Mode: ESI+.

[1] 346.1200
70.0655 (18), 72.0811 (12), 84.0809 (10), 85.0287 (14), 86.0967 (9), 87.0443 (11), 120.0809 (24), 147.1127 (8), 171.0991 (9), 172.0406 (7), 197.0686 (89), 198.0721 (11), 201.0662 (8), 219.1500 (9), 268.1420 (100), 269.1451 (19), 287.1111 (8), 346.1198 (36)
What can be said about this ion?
Tentatively CC1(C)SC(CNC(=O)C(N)c2ccccc2)NC1C(=O)O (C15H21N3O3S, [M+Na]+). This ion alone may not settle the call. Confidence 0.59. Elutes at 90 s.
Peaks:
m/z 70.0655 C4H8N+
m/z 72.0811 C4H10N+
m/z 84.0809 C5H10N+
m/z 85.0287 C4H5O2+
m/z 86.0967 C5H12N+
m/z 87.0443 C4H7O2+
m/z 120.0809 C8H10N+
m/z 147.1127 C6H15N2O2+ (C9H6NNaOS lost)
m/z 171.0991 C7H16NaO3+ (C8H5N3S lost)
m/z 172.0406 C5H11NNaO2S+ (C10H10N2O lost)
m/z 197.0686 C10H10N2NaO+ (C5H11NO2S lost)
m/z 219.1500 C13H19N2O+ (C2H2NNaO2S lost)
m/z 268.1420 C14H19N3NaO+ (CH2O2S lost)
m/z 346.1198 C15H21N3NaO3S+ (precursor)

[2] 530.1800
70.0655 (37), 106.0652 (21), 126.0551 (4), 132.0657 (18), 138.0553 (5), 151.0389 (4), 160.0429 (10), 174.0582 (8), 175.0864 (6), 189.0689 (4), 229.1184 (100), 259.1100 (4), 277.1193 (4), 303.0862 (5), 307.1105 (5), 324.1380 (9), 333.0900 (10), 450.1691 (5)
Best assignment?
C22H32N3O10S+; most likely C22H31N3O10S as [M+H]+. No structure assigned. A better scan would help confirm this. Confidence 0.86. Elutes at 90 s.
Candidates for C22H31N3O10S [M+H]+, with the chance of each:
CC1(C)SC(C(NC(=O)C(N)c2ccccc2)C(=O)OC2OC(CO)C(O)C(O)C2O)NC1C(=O)O (in silico): 0.12
other: 0.88
Peaks:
m/z 70.0655 C4H8N+
m/z 106.0652 C7H8N+
m/z 132.0657 C5H10NO3+
m/z 138.0553 C7H8NO2+
m/z 160.0429 C6H10NO2S+
m/z 174.0582 C7H12NO2S+
m/z 175.0864 C10H11N2O+
m/z 189.0689 C7H13N2O2S+
m/z 229.1184 C10H17N2O4+
m/z 277.1193 C14H17N2O4+
m/z 307.1105 C15H19N2O3S+
m/z 324.1380 C15H22N3O3S+
m/z 333.0900 C16H17N2O4S+ (C6H15NO6 lost)
m/z 450.1691 C21H28N3O6S+ (CH4O4 lost)

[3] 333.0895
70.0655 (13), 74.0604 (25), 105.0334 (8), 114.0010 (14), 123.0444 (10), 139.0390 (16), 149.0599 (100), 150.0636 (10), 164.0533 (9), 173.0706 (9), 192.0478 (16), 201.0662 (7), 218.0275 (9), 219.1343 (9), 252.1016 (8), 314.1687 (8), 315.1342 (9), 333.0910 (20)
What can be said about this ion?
Ion formula probably C16H17N2O4S+. May be an in-source fragment. Confidence 0.90. Elutes at 91 s.
Peaks:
m/z 70.0655 C4H8N+
m/z 74.0604 C3H8NO+
m/z 105.0334 C7H5O+
m/z 114.0010 C4H4NOS+
m/z 123.0444 C7H7O2+
m/z 139.0390 C7H7O3+ (C9H10N2OS lost)
m/z 149.0599 C9H9O2+ (C7H8N2O2S lost)
m/z 164.0533 C9H10NS+ (C7H7NO4 lost)
m/z 173.0706 C10H9N2O+ (C6H8O3S lost)
m/z 192.0478 C10H10NOS+ (C6H7NO3 lost)
m/z 201.0662 C11H9N2O2+ (C5H8O2S lost)
m/z 218.0275 C11H8NO2S+ (C5H9NO2 lost)
m/z 252.1016 C16H14NO2+ (H3NO2S lost)
m/z 333.0910 C16H17N2O4S+ (precursor)

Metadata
Sample origin: Homo sapiens
Acquired on: Q Exactive
Sample: time: day 5; material: feces; method: C18 reverse phase, positive ESI, Q Exactive; extract: ethanol-water (9:1)
